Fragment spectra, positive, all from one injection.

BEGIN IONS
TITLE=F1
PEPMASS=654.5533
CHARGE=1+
83.0868 6
85.1017 31 C6H13+
87.0445 100 C4H7O2+
88.0488 5
89.0602 62
97.1027 5
103.0757 63 C5H11O2+
107.0708 8 C4H11O3+
110.0728 6
117.0925 11
131.0703 54 C6H11O3+
133.0859 22
147.1034 18
151.0963 9 C6H15O4+
175.0963 16 C8H15O4+
177.1140 6
229.2201 5
654.5527 11 C35H76NO9+ precursor
END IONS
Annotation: [M+NH4]+ of C35H72O9; a weak lead is CCCCCCCCCCCCCCCCCCOCCOCCOCCOCCOCCOCCOCCOCCOC or something close to it. Class: Organooxygen compounds. Confidence 0.52. Retention 6.5 min.
Ranked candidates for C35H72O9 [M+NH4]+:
  CCCCCCCCCCCCCCCCCCOCCOCCOCCOCCOCCOCCOCCOCCOC 39%
  not listed 61%

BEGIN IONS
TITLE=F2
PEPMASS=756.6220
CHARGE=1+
85.1017 22 C6H13+
87.0445 100 C4H7O2+
88.0486 5
89.0602 51
103.0756 27 C5H11O2+
107.0718 5
117.0925 8
131.0703 38 C6H11O3+
133.0859 19
147.1035 10
151.0986 4
175.0964 21 C8H15O4+
177.1146 4
219.1224 6 C10H19O5+
229.2200 5
239.1526 4
349.3013 5
393.3277 5
447.3549 4
661.4860 20
END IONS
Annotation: Ion formula probably C40H86NO11+. This scan alone may not settle the call. Confidence 0.65. Retention 6.6 min.

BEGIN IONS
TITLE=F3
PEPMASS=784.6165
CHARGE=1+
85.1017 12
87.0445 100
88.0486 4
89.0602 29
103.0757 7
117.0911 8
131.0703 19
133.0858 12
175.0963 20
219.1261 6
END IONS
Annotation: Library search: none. Formula: undetermined. Small ions: 103.0757 C5H11O2+, 89.0602 C4H9O2+, 87.0445 C4H7O2+, 85.1017 C6H13+. Often a marker: 89.0602 (polyethylene glycol unit); isomers are possible. Retention 6.5 min.

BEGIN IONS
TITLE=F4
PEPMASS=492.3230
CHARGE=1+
251.0463 41 C12H12O4P+
252.0496 6
307.1089 59 C16H20O4P+
308.1122 12
363.1714 100 C20H28O4P+
364.1748 27
419.2339 41 C24H36O4P+
420.2375 13
475.2966 16 C28H44O4P+
476.3008 6
END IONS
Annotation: Tentatively bis(2,4-ditert-butylphenyl) hydrogen phosphate, CC(C)(C)c1ccc(OP(=O)(O)Oc2ccc(C(C)(C)C)cc2C(C)(C)C)c(C(C)(C)C)c1 (C28H43O4P, [M+NH4]+). Class: Organic phosphoric acids and derivatives. Confidence 0.64. Retention 6.5 min.
Ranked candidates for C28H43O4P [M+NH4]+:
  bis(2,4-ditert-butylphenyl) hydrogen phosphate, CC(C)(C)c1ccc(OP(=O)(O)Oc2ccc(C(C)(C)C)cc2C(C)(C)C)c(C(C)(C)C)c1 64%
  bis(2,6-ditert-butylphenyl) hydrogen phosphate, CC(C)(C)c1cccc(C(C)(C)C)c1OP(=O)(O)Oc1c(C(C)(C)C)cccc1C(C)(C)C 4%
  bis(3,5-ditert-butylphenyl) hydrogen phosphate, CC(C)(C)c1cc(OP(=O)(O)Oc2cc(C(C)(C)C)cc(C(C)(C)C)c2)cc(C(C)(C)C)c1 3%
  not listed 29%

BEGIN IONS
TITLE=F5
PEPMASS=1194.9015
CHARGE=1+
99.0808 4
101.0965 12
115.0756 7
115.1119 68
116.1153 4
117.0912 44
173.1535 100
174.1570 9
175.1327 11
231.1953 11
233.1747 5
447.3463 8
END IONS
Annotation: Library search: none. Formula: undetermined. Small ions: 115.1119 C7H15O+, 115.0756 C6H11O2+, 101.0965 C6H13O+. Retention 6.5 min.

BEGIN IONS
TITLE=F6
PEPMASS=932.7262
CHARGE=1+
85.1017 27 C6H13+
87.0445 100 C4H7O2+
88.0488 4
89.0602 65 C4H9O2+
103.0757 26 C5H11O2+
113.0612 9
117.0911 11 C6H13O2+
131.0703 28 C6H11O3+
133.0859 26
147.1015 10 C7H15O3+
175.0964 17 C8H15O4+
177.1119 11 C8H17O4+
219.1232 5 C10H19O5+
932.7254 8 C48H102NO15+ precursor
END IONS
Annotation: Ion formula probably C48H102NO15+. This scan alone may not settle the call. Confidence 0.67. Retention 6.5 min.

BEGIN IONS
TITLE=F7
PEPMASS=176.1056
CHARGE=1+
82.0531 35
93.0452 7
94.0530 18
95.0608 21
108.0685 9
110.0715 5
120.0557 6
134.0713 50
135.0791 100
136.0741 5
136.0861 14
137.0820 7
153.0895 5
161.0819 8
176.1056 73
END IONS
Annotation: Ion formula probably C11H14NO+. This scan alone may not settle the call. Retention 6.8 min.

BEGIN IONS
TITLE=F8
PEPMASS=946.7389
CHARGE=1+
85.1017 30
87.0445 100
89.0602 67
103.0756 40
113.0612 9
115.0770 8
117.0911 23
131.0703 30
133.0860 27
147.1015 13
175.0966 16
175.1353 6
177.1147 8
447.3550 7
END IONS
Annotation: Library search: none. Formula: undetermined. Small ions: 103.0756 C5H11O2+, 89.0602 C4H9O2+, 87.0445 C4H7O2+, 85.1017 C6H13+. Often a marker: 89.0602 (polyethylene glycol unit); isomers are possible. Retention 6.7 min.

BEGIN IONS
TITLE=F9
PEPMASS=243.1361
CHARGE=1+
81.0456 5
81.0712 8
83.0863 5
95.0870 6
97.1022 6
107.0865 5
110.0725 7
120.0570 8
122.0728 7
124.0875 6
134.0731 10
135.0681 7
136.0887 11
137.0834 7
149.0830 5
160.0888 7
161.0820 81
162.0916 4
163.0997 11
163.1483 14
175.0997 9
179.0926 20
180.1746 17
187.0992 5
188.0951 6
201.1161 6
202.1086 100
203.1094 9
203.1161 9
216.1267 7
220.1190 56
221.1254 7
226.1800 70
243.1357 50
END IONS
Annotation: Ion formula probably C12H15N6+. Another ion of the same compound would help confirm this. Retention 6.8 min.

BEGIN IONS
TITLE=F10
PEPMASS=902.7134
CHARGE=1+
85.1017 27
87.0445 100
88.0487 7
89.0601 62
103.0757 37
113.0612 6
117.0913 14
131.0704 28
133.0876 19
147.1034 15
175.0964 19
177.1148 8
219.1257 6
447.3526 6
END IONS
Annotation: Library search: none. Formula: undetermined. Small ions: 117.0913 C6H13O2+, 103.0757 C5H11O2+, 89.0601 C4H9O2+, 87.0445 C4H7O2+, 85.1017 C6H13+. Often a marker: 89.0601 (polyethylene glycol unit); isomers are possible. Retention 6.7 min.

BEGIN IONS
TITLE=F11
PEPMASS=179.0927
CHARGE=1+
81.0453 4 C4H5N2+
95.0608 23 C5H7N2+
96.0559 8 C4H6N3+
97.0764 8 C5H9N2+
110.0715 14 C5H8N3+
111.0918 5 C6H11N2+
111.9685 4
112.0873 10 C5H10N3+
116.9720 10
120.0558 7 C6H6N3+
122.0715 7 C6H8N3+
136.0869 16 C7H10N3+
137.0820 100 C6H9N4+
138.0672 4 C6H8N3O+
138.0860 7
138.1022 13
139.0613 10 C5H7N4O+
139.0976 8
139.9877 5
161.0821 6 C8H9N4+
162.1022 6
179.0926 21 C8H11N4O+ precursor
END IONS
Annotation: Likely formula C8H10N4O ([M+H]+, ion C8H11N4O+). Confidence 0.84. Retention 6.6 min.

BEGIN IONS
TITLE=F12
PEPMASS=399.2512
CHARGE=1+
83.0869 37
85.0771 4
89.0608 13
95.0867 5
97.0775 4
98.9854 8
101.0608 5 C5H9O2+
101.0966 41 C6H13O+
121.9671 5
125.0009 5
129.0558 5
133.0874 7
143.0121 25
199.0730 100 C6H16O5P+
200.0789 6
243.1035 5
299.1607 44 C12H28O6P+
300.1699 5
END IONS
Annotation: Likely Tri(butoxyethyl)phosphate, CCCCOCCOP(=O)(OCCOCCCC)OCCOCCCC (C18H39O7P, [M+H]+). Class: Organic phosphoric acids and derivatives. This scan alone may not settle the call. Confidence 0.85. Retention 6.8 min.
Ranked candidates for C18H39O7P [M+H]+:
  Tri(butoxyethyl)phosphate, CCCCOCCOP(=O)(OCCOCCCC)OCCOCCCC 85%
  not listed 15%

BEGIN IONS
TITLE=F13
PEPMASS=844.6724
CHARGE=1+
85.1017 26 C6H13+
87.0445 100 C4H7O2+
88.0488 5
89.0602 64
97.1015 4 C7H13+
103.0757 35 C5H11O2+
113.0599 5 C6H9O2+
117.0911 13 C6H13O2+
131.0702 35 C6H11O3+
133.0859 23
147.1034 13
175.0964 20 C8H15O4+
177.1120 8
219.1223 5 C10H19O5+
229.2195 4
447.3468 5 C28H47O4+
844.6751 8 C44H94NO13+ precursor
END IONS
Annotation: Likely formula C44H90O13 ([M+NH4]+, ion C44H94NO13+). Class: Organooxygen compounds. This scan alone may not settle the call. Confidence 0.83. Retention 6.5 min.

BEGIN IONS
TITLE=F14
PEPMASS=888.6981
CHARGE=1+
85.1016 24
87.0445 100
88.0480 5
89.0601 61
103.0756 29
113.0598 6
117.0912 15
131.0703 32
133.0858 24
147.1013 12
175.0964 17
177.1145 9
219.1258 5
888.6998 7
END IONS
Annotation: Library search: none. Formula: undetermined. Small ions: 103.0756 C5H11O2+, 89.0601 C4H9O2+, 87.0445 C4H7O2+, 85.1016 C6H13+. Often a marker: 89.0601 (polyethylene glycol unit); isomers are possible. Retention 6.5 min.

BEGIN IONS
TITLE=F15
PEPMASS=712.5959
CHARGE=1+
83.0866 4
85.0772 5
85.1017 30 C6H13+
87.0446 100 C4H7O2+
88.0485 5
89.0602 65
103.0757 40 C5H11O2+
107.0716 7
117.0913 12 C6H13O2+
131.0703 44 C6H11O3+
133.0859 23
147.1013 16 C7H15O3+
151.0983 7
175.0961 18 C8H15O4+
177.1125 9
195.1250 5
219.1253 6
229.2182 4
447.3544 6
712.6065 6
END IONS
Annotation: Ion formula probably C38H82NO10+. This scan alone may not settle the call. Confidence 0.57. Retention 6.6 min.

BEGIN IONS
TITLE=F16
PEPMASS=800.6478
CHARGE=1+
85.1017 22 C6H13+
87.0445 100 C4H7O2+
88.0487 4
89.0602 50
103.0757 22 C5H11O2+
117.0925 11
131.0703 34 C6H11O3+
133.0859 19
147.1017 7 C7H15O3+
175.0964 19 C8H15O4+
177.1120 7
219.1260 5
705.5226 5
800.6411 5 C42H90NO12+ precursor
END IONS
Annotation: Likely formula C42H86O12 ([M+NH4]+, ion C42H90NO12+). This scan alone may not settle the call. Confidence 0.77. Retention 6.6 min.
Ranked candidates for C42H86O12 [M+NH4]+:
  CCCCCCCCCCCCCCOCC(C)OCC(C)OCC(C)OCC(C)OCC(C)OCC(C)OCCOCCOCCOCCOCCO 18%
  not listed 82%

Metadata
Listed for the study as a whole: Homo sapiens, environmental samples
Mass spectrometer: Orbitrap (Q-Exactive)
Preparation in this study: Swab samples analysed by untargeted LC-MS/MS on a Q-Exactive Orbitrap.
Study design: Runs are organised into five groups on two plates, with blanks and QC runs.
This injection: material: swab
MassIVE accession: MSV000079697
